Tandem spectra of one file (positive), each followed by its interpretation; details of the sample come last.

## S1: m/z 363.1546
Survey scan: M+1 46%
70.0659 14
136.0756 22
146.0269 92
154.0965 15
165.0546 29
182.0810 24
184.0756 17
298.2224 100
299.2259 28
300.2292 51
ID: Tentative composition C18H23N2O6+. This ion alone may not settle the call. Some main peaks are unassigned, so the spectrum may be mixed. Retention time: 7.8 min. CE 30.

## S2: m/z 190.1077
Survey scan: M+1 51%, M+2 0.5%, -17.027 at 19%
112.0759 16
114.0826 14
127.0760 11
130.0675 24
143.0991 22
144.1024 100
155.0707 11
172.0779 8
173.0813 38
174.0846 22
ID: Precursor loses NH3 to 173.0813, H2O + NH3 to 155.0707, CH2O2 to 144.1024. Small ions: 173.0813 C8H13O4+, 144.1024 C7H14NO2+, 127.0760 C7H11O2+, 112.0759 C6H10NO+. Formula: undetermined. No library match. Retention time: 7.8 min. CE 30.

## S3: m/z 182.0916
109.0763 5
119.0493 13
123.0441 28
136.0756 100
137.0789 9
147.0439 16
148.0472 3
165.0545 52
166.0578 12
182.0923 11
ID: Tentative composition C8H12N3O2+. The spectrum may be mixed. Retention time: 7.8 min. CE 30.

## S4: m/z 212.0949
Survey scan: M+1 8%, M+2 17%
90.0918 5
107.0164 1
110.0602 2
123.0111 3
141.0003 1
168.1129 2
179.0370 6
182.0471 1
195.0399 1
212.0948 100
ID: Tentative composition C7H18NO4S+. Retention time: 7.8 min. CE 30.

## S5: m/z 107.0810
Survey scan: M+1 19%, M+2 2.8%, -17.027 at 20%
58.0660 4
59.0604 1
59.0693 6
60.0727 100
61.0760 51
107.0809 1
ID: Precursor loses CH2O2 to 61.0760. Small ions: 61.0760 C2H9N2+. Formula: undetermined. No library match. Retention time: 7.8 min. CE 30.

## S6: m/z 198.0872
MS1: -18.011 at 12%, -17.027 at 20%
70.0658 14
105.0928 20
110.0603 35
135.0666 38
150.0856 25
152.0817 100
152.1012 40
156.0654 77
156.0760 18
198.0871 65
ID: Tentatively N-Acetylhistidine, CC(=O)NC(Cc1cnc[nH]1)C(=O)O or a related isomer (C8H11N3O3, [M+H]+). Retention time: 7.8 min. CE 30.
Chance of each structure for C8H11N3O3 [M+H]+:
  N-Acetylhistidine, CC(=O)NC(Cc1cnc[nH]1)C(=O)O, p=26%
  not listed, p=74%
Annotated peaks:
  198.0871: precursor
  156.0654: C7H10NO3+ (loss of CH2N2)
  152.0817: C7H10N3O+ (loss of CH2O2)
  110.0603: C6H8NO+ (loss of C2H4N2O2)
  70.0658: C4H8N+

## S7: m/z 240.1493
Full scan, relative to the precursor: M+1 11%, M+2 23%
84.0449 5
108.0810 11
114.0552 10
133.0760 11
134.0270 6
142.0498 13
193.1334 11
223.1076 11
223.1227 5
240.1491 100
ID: Tentative composition C15H18N3+. Retention time: 7.9 min. CE 30.

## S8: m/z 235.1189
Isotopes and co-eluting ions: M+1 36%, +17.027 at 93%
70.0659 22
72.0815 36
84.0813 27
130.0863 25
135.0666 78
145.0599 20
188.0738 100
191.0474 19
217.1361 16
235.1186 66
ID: Small ions: 135.0666 C6H7N4+, 130.0863 C6H12NO2+, 84.0813 C5H10N+, 72.0815 C4H10N+, 70.0659 C4H8N+. Formula: undetermined. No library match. Retention time: 7.9 min. CE 30.

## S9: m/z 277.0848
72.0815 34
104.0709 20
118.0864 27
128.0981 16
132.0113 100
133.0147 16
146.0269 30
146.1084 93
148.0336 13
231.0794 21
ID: Ion C10H17N2O5S+, likely [M+H]+ of C10H16N2O5S; structure open. Likely class: Carboxylic acids and derivatives. A better scan would help confirm this. The spectrum may be mixed. Retention time: 7.9 min. CE 30.
Annotated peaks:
  231.0794: C9H15N2O3S+ (loss of CH2O2)
  148.0336: C9H8S+•
  146.0269: C5H8NO2S+
  132.0113: C4H6NO2S+
  118.0864: C5H12NO2+
  104.0709: C4H10NO2+
  72.0815: C4H10N+

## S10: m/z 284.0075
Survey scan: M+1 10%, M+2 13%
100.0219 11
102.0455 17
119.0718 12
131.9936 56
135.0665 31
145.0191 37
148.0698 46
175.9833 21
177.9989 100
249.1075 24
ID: Formula: undetermined. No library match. Retention time: 7.9 min. CE 30.

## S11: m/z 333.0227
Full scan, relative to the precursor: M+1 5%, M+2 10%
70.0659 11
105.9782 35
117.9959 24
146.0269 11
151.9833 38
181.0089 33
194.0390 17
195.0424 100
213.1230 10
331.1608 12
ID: Small ions: 70.0659 C4H8N+. Formula: undetermined. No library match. Retention time: 7.9 min. CE 30.

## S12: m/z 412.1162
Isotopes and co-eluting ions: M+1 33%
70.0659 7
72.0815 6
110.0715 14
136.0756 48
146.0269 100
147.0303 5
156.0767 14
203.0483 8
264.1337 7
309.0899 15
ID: Small ions: 156.0767 C6H10N3O2+, 136.0756 C8H10NO+, 110.0715 C5H8N3+, 72.0815 C4H10N+. Formula candidates: C17H22N3O7S+, score 0.09. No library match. Retention time: 7.9 min. CE 30.

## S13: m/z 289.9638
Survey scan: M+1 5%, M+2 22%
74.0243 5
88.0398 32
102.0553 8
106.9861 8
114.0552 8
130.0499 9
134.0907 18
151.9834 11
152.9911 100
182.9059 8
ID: Small ions: 88.0398 C3H6NO2+, 74.0243 C2H4NO2+. Formula: undetermined. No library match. Retention time: 7.9 min. CE 30.

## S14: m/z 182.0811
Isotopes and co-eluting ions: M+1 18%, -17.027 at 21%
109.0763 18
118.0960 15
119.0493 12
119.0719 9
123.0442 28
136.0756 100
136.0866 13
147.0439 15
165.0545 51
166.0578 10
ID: [M+H]+ of C9H11NO3, probably Tyrosine, NC(Cc1ccc(O)cc1)C(=O)O. Likely class: Carboxylic acids and derivatives. A better scan would help confirm this. Retention time: 7.9 min. CE 30.
Chance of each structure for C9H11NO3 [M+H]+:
  Tyrosine, NC(Cc1ccc(O)cc1)C(=O)O, p=88%
  not listed, p=12%
Annotated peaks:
  165.0545: C9H9O3+ (loss of NH3)
  147.0439: C9H7O2+ (loss of H2O + NH3)
  136.0756: C8H10NO+ tyrosine immonium
  123.0442: C7H7O2+ (loss of C2H5NO)
  119.0493: C8H7O+ (loss of CH5NO2)

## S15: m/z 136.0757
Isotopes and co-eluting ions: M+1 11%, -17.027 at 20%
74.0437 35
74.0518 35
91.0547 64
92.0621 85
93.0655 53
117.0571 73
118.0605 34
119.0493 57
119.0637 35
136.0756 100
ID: Ion formula C8H10NO+; adduct and structure open. Retention time: 7.9 min. CE 30.

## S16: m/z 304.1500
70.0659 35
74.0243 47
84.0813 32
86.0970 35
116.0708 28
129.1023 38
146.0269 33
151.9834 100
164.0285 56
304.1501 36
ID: Ion C12H22N3O6+, likely [M+H]+ of C12H21N3O6; structure open. A better scan would help confirm this. The spectrum may be mixed. Retention time: 8.0 min. CE 30.
Annotated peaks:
  304.1501: precursor
  129.1023: C6H13N2O+
  116.0708: C5H10NO2+
  86.0970: C5H12N+
  84.0813: C5H10N+
  74.0243: C2H4NO2+
  70.0659: C4H8N+

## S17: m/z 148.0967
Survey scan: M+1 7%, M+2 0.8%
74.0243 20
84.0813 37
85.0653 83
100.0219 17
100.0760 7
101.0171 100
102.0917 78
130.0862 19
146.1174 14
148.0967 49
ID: Ion formula C6H14NO3+; adduct and structure open. Likely class: Carboxylic acids and derivatives. Retention time: 8.0 min. CE 30.
Annotated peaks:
  148.0967: precursor
  130.0862: C6H12NO2+ (loss of H2O)
  102.0917: C5H12NO+ (loss of CH2O2)
  100.0760: C5H10NO+ (loss of CH4O2)
  85.0653: C5H9O+ (loss of CH5NO2)
  84.0813: C5H10N+ (loss of CH2O2 + H2O)
  74.0243: C2H4NO2+ (loss of C4H10O)

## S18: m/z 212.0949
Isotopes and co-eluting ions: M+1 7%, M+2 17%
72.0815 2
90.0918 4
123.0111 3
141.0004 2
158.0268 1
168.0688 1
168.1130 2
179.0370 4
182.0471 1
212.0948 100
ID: Tentatively C[N+](C)(CCO)CCCS(=O)(=O)[O-] (C7H17NO4S, [M+H]+). Likely class: Organic sulfonic acids and derivatives. Retention time: 8.0 min. CE 30.
Chance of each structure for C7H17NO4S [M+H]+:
  C[N+](C)(CCO)CCCS(=O)(=O)[O-], p=63%
  not listed, p=37%
Annotated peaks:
  212.0948: precursor
  168.0688: C5H14NO3S+ (loss of C2H4O)
  123.0111: C3H7O3S+ (loss of C4H11NO)
  90.0918: C4H12NO+
  72.0815: C4H10N+

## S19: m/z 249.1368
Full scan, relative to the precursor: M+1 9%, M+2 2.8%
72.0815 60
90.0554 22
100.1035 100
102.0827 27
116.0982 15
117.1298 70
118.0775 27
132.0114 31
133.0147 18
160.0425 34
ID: Small ions: 90.0554 C3H8NO2+, 72.0815 C4H10N+. Formula: undetermined. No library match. Retention time: 8.0 min. CE 30.

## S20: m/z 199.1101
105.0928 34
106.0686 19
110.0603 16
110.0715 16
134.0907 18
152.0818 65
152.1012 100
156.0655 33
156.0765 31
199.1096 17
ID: Formula: undetermined. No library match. The spectrum may be mixed. Retention time: 8.0 min. CE 30.

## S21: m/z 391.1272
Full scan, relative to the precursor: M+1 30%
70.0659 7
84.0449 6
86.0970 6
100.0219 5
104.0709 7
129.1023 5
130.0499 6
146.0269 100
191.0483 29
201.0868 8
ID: Tentative composition C14H23N4O7S+. Retention time: 8.0 min. CE 30.
Annotated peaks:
  201.0868: C8H13N2O4+
  191.0483: C6H11N2O3S+
  146.0269: C5H8NO2S+
  130.0499: C5H8NO3+
  129.1023: C6H13N2O+
  104.0709: C4H10NO2+
  100.0219: C4H6NS+
  86.0970: C5H12N+
  84.0449: C4H6NO+
  70.0659: C4H8N+

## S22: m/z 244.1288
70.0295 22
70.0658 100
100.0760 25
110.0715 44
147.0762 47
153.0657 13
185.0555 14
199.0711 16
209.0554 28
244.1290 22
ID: Tentatively Pro-Gln, NC(=O)CCC(NC(=O)C1CCCN1)C(=O)O or a related isomer (C10H17N3O4, [M+H]+). Likely class: Carboxylic acids and derivatives. The spectrum may be mixed. Retention time: 8.0 min. CE 30.
Chance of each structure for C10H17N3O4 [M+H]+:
  Pro-Gln, NC(=O)CCC(NC(=O)C1CCCN1)C(=O)O, p=64%
  not listed, p=36%
Annotated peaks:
  244.1290: precursor
  199.0711: C8H11N2O4+ (loss of C2H7N)
  185.0555: C7H9N2O4+ (loss of C3H9N)
  153.0657: C7H9N2O2+ (loss of C3H9NO2)
  147.0762: C5H11N2O3+ (loss of C5H7NO)
  110.0715: C5H8N3+
  100.0760: C5H10NO+
  70.0658: C4H8N+
  70.0295: C3H4NO+

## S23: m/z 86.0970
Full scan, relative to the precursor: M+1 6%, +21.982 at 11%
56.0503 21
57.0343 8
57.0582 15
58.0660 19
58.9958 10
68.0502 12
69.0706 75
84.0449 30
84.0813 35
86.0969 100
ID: Ion C5H12N+, likely [M+H]+ of C5H11N; structure open. Retention time: 8.1 min. CE 30.
Chance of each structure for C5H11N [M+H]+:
  Piperidine, C1CCNCC1, p=19%
  Cyclopentylamine, NC1CCCC1, p=6%
  not listed, p=75%
Annotated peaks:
  86.0969: precursor
  69.0706: C5H9+ (loss of NH3)
  58.0660: C3H8N+ (loss of C2H4)
  56.0503: C3H6N+ (loss of C2H6)

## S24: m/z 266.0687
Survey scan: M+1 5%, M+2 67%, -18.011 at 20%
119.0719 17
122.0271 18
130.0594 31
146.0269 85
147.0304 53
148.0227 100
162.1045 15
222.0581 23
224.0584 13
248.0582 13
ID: Precursor loses H2O to 248.0582, C2H2O to 224.0584. Formula: undetermined. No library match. Retention time: 8.1 min. CE 30.

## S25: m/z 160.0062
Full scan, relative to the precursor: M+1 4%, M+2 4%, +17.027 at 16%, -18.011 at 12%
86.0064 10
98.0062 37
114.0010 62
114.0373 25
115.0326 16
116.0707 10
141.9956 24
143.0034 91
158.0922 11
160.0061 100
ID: Ion C5H6NO3S+, likely [M+H]+ of C5H5NO3S; structure open. Retention time: 8.1 min. CE 30.
Chance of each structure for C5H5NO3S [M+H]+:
  O=C(O)C1=NC=CS(O)=C1 (in silico), p=18%
  not listed, p=82%
Annotated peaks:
  160.0061: precursor
  143.0034: C5H5NO2S+•
  141.9956: C5H4NO2S+ (loss of H2O)
  114.0010: C4H4NOS+ (loss of CH2O2)
  98.0062: C4H4NS+ (loss of CH2O3)
  86.0064: C3H4NS+ (loss of C2H2O3)

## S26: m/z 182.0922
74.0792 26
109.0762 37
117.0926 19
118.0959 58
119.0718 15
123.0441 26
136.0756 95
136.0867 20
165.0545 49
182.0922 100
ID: Ion formula C8H12N3O2+; adduct and structure open. This ion alone may not settle the call. The spectrum may be mixed. Retention time: 8.1 min. CE 30.

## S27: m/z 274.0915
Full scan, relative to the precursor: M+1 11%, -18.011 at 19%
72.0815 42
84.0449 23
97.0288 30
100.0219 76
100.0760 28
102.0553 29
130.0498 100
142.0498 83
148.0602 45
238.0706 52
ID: Tentative composition C11H16NO7+. A better scan would help confirm this. Retention time: 8.1 min. CE 30.
Annotated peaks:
  238.0706: C11H12NO5+ (loss of 2 H2O)
  148.0602: C5H10NO4+
  142.0498: C6H8NO3+
  130.0498: C5H8NO3+
  102.0553: C4H8NO2+
  100.0760: C5H10NO+
  97.0288: C5H5O2+
  84.0449: C4H6NO+
  72.0815: C4H10N+

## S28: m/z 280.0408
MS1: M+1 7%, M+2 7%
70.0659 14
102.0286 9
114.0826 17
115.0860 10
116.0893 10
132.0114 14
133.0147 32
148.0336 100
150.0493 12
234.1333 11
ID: Small ions: 70.0659 C4H8N+. Formula: undetermined. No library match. Retention time: 8.1 min. CE 30.

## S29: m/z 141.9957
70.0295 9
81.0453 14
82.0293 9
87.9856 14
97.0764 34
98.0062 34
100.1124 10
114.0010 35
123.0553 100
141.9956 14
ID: Tentative composition C5H4NO2S+. Some main peaks are unassigned, so the spectrum may be mixed. Retention time: 8.1 min. CE 30.

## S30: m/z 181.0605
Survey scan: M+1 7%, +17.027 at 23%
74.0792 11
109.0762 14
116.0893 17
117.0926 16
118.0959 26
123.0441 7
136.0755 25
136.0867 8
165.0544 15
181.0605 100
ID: Ion formula C8H9N2O3+; adduct and structure open. This ion alone may not settle the call. Retention time: 8.1 min. CE 30.

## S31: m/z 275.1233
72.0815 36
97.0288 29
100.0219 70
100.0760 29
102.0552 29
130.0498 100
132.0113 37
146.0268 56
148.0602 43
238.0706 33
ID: Tentative composition C11H19N2O6+. The call may need more than this one scan. The spectrum may be mixed. Retention time: 8.1 min. CE 30.
Chance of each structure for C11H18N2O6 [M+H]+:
  NCCCCC(NC(=O)CCC(=O)C(=O)O)C(=O)O (in silico), p=10%
  NCCCCC(NC(=O)C(=O)CCC(=O)O)C(=O)O (in silico), p=4%
  not listed, p=86%
Annotated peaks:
  148.0602: C5H10NO4+
  130.0498: C5H8NO3+
  102.0552: C4H8NO2+
  100.0760: C5H10NO+
  97.0288: C5H5O2+
  72.0815: C4H10N+

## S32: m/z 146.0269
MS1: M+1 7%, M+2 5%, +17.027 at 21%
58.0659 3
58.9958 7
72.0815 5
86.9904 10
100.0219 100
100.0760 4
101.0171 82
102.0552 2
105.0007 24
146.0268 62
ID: Ion C5H8NO2S+, likely [M+H]+ of C5H7NO2S; structure open. Likely class: Carboxylic acids and derivatives. Retention time: 8.1 min. CE 30.
Chance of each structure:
  2-methyl-4,5-dihydro-1,3-thiazole-4-carboxylic acid, CC1=NC(C(=O)O)CS1 as [M+H]+, p=15%
  N-acetyl-l-cysteine, CC(=O)NC(CS)C(=O)O as [M+H-H2O]+, p=7%
  2-(ethynylamino)-3-sulfanylpropanoic acid, C#CNC(CS)C(=O)O as [M+H]+, p=4%
  3,4-dihydro-2H-1,4-thiazine-3-carboxylic acid, O=C(O)C1CSC=CN1 as [M+H]+ (in silico), p=3%
  not listed, p=71%
Annotated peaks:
  146.0268: precursor
  105.0007: C3H5O2S+ (loss of C2H3N)
  100.0219: C4H6NS+ (loss of CH2O2)
  86.9904: C3H3OS+ (loss of C2H5NO)
  58.9958: C2H3S+ (loss of C3H5NO2)

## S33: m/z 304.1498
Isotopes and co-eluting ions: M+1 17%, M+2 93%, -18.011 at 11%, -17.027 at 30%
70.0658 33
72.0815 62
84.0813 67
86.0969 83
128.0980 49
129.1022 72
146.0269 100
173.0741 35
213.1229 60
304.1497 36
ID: Tentative composition C12H22N3O6+. The call may need more than this one scan. Retention time: 8.2 min. CE 30.
Annotated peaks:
  304.1497: precursor
  213.1229: C10H17N2O3+ (loss of C2H5NO3)
  129.1022: C6H13N2O+
  86.0969: C5H12N+
  84.0813: C5H10N+
  72.0815: C4H10N+
  70.0658: C4H8N+

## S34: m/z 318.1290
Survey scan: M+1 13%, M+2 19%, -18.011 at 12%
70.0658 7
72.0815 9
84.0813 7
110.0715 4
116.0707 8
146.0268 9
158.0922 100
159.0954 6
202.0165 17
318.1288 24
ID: Formula candidates: C12H20N3O7+, score 0.77. The first would be C12H19N3O7 as [M+H]+. Under C12H20N3O7+: peaks explained: 158.0922 C6H12N3O2+, 116.0707 C5H10NO2+, 84.0813 C5H10N+, 72.0815 C4H10N+, 70.0658 C4H8N+. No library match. Retention time: 8.2 min. CE 30.

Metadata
Species: Mus musculus gut microbiota
Acquired on: Thermo Q Exactive Orbitrap
Treatment: 13C-inulin
Dose: 4 g/L
Material: culture medium of fecal microbiota
Method: HILIC positive mode
Time: 24 h
Sample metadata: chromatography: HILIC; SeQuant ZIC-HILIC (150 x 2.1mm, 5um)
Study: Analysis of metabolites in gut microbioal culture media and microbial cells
